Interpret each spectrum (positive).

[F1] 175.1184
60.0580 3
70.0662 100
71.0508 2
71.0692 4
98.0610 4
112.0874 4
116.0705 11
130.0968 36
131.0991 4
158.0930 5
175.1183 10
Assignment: Composition C6H15N4O2+; not identified further. A better scan would help confirm this. RT = 15 s

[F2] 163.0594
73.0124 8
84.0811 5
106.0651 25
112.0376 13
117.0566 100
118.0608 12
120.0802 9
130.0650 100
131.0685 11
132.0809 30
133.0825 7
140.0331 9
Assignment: Composition C6H11O5+; not identified further. Some main peaks are unassigned, so the spectrum may be mixed. RT = 19 s

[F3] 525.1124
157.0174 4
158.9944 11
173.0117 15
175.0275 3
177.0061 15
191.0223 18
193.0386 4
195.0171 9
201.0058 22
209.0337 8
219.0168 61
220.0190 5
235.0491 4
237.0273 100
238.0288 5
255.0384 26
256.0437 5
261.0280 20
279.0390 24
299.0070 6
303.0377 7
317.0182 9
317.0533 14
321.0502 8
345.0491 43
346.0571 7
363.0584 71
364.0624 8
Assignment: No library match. No confident formula. Neutral losses: C6H10O5 to 363.0584, C6H12O6 to 345.0491, C12H20O10 to 201.0058. RT = 43 s

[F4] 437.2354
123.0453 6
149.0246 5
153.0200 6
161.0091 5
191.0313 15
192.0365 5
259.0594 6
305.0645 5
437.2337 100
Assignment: Composition C18H38NaO10+; not identified further. This ion alone may not settle the call. RT = 210 s

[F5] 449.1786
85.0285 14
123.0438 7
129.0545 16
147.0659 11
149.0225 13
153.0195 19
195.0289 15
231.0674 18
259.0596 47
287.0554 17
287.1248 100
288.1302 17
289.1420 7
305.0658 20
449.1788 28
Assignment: Ion C21H30NaO9+, likely [M+Na]+ of C21H30O9; structure open. A better scan would help confirm this. RT = 229 s

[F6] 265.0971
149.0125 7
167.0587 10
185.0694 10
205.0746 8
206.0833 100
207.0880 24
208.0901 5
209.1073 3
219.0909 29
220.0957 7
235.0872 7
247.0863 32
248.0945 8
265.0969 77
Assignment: Likely Perlolyrine, OCc1ccc(-c2nccc3c2[nH]c2ccccc23)o1 (C16H12N2O2, [M+H]+). RT = 236 s.
Structure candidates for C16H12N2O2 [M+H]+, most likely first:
- Perlolyrine, OCc1ccc(-c2nccc3c2[nH]c2ccccc23)o1 0.74
- not listed 0.26

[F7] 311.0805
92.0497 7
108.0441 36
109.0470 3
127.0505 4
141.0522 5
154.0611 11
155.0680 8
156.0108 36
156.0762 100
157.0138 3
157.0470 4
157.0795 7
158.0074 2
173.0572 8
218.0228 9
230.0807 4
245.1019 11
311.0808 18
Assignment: Fragment formulas: 156.0762 C6H10N3O2+, 156.0108 C6H6NO2S+, 108.0441 C6H6NO+. Likely Sulfadimethoxine, COc1cc(NS(=O)(=O)c2ccc(N)cc2)nc(OC)n1 (C12H14N4O4S, [M+H]+). Class: Benzene and substituted derivatives. RT = 260 s.
Structure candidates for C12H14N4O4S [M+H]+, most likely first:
- Sulfadimethoxine, COc1cc(NS(=O)(=O)c2ccc(N)cc2)nc(OC)n1 0.79
- sulphamoprine, COc1cc(OC)nc(NS(=O)(=O)c2ccc(N)cc2)n1 0.09
- Sulfadoxine, COc1ncnc(NS(=O)(=O)c2ccc(N)cc2)c1OC 0.05
- not listed 0.07

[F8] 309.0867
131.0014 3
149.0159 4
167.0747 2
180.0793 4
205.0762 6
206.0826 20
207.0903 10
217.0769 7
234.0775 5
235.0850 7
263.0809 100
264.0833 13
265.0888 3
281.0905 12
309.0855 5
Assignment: Main product ions: 281.0905 C16H13N2O3+, 263.0809 C16H11N2O2+, 207.0903 C14H11N2+. Likely Flazin, O=C(O)c1cc2c([nH]c3ccccc32)c(-c2ccc(CO)o2)n1 (C17H12N2O4, [M+H]+). Class: Harmala alkaloids. RT = 273 s.
Structure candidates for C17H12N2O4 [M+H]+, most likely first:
- Flazin, O=C(O)c1cc2c([nH]c3ccccc32)c(-c2ccc(CO)o2)n1 0.81
- not listed 0.19

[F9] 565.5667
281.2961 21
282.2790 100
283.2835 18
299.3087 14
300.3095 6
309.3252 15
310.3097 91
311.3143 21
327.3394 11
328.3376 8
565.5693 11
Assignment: Best ion formula, uncertain: C36H73N2O2+. This spectrum alone may not be enough to confirm it. RT = 531 s.
Structure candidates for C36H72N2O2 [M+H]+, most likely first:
- N-[2-(hexadecanoylamino)ethyl]octadecanamide, CCCCCCCCCCCCCCCCCC(=O)NCCNC(=O)CCCCCCCCCCCCCCC 0.11
- CCCCCCCCCCCCCCCC(=O)NCCN(CC)C(=O)CCCCCCCCCCCCCCC (in silico) 0.05
- not listed 0.84

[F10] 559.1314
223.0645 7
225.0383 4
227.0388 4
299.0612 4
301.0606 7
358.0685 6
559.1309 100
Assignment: Reads as siloxane background ion. A better scan would help confirm this. RT = 536 s

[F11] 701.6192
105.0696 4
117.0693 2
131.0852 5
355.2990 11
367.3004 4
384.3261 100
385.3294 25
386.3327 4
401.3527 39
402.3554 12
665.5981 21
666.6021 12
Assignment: Best ion formula, uncertain: C44H81N2O4+. Class: Fatty Acyls. RT = 575 s.
Structure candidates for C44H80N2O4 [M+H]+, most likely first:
- CCCCCCC(O)CCCCCCCCCCC(=O)NCc1cccc(CNC(=O)CCCCCCCCCCC(O)CCCCCC)c1 0.28
- CCCCCCC(O)CCCCCCCCCCC(=O)NCc1ccc(CNC(=O)CCCCCCCCCCC(O)CCCCCC)cc1 0.17
- CCCCCCCC(O)CCCCCCCCCC(=O)NCc1cccc(CNC(=O)CCCCCCCCCC(O)CCCCCCC)c1 0.03
- not listed 0.52

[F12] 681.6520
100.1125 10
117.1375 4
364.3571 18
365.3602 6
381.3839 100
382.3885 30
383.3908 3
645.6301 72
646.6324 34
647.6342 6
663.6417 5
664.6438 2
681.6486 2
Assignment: [M+H]+ of C42H84N2O4; a weak lead is CCCCCCC(O)CCCCCCCCCCC(=O)NCCCCCCNC(=O)CCCCCCCCCCC(O)CCCCCC or something close to it. RT = 578 s

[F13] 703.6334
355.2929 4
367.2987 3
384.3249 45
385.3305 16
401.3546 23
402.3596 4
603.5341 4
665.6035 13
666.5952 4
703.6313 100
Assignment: [M+H]+ of C44H82N2O4; a weak lead is CCCCCCCCC=CCCCCCCCC(=O)OCC(CN1CCN(C)CC1)OC(=O)CCCCCCCC=CCCCCCCCC or something close to it. A better scan would help confirm this. RT = 579 s.
Structure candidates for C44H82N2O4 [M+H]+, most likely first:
- CCCCCCCCC=CCCCCCCCC(=O)OCC(CN1CCN(C)CC1)OC(=O)CCCCCCCC=CCCCCCCCC 0.65
- not listed 0.35

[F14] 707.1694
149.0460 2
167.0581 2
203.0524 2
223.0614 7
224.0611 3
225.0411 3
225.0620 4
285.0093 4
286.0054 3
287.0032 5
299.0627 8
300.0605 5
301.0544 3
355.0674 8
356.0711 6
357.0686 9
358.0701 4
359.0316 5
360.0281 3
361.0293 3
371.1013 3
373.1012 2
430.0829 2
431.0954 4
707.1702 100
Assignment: Reads as siloxane background ion. A better scan would help confirm this. RT = 600 s

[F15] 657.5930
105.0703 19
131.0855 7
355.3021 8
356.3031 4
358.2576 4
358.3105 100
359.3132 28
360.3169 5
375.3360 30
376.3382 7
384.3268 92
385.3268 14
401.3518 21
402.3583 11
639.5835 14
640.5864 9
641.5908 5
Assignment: Best ion formula, uncertain: C42H77N2O3+. RT = 632 s

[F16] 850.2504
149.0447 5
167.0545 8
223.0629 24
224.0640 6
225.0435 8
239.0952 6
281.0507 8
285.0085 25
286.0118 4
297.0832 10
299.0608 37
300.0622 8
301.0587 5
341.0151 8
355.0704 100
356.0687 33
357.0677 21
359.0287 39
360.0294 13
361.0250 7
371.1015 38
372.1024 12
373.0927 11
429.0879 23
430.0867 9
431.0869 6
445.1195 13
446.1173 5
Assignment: Reads as siloxane background ion. RT = 656 s

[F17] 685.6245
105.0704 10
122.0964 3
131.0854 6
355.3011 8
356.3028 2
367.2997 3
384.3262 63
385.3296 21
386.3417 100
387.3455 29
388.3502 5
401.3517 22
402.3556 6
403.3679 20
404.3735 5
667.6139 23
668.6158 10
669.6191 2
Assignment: Best ion formula, uncertain: C44H81N2O3+. RT = 664 s.
Structure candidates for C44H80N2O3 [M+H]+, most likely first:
- CCCCCCCCCCCCCCCCCC(=O)NCc1cccc(CNC(=O)CCCCCCCCCCC(O)CCCCCC)c1 0.26
- not listed 0.74

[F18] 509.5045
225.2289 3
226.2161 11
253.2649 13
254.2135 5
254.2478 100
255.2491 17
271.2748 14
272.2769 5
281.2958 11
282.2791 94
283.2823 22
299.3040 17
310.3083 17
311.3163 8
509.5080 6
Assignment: Peaks explained: 282.2791 C18H36NO+, 254.2478 C16H32NO+. [M+H]+ of C32H64N2O2; a weak lead is N-[2-(tetradecanoylamino)ethyl]hexadecanamide, CCCCCCCCCCCCCCCC(=O)NCCNC(=O)CCCCCCCCCCCCC or something close to it. Class: Fatty Acyls. RT = 670 s.
Structure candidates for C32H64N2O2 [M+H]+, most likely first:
- N-[2-(tetradecanoylamino)ethyl]hexadecanamide, CCCCCCCCCCCCCCCC(=O)NCCNC(=O)CCCCCCCCCCCCC 0.50
- not listed 0.50

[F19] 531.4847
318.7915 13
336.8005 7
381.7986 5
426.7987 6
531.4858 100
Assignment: Composition C32H64N2NaO2+; not identified further. This ion alone may not settle the call. RT = 671 s

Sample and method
Source given for the study: food metagenome
MS platform: maXis
Method: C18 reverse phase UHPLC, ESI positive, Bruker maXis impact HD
Extract: ethanol-water (9:1)
Setting: liquid
Material: beverage
Food category: beverage_alcoholic
Study: GFOP - Food - Beverage - Data set 1
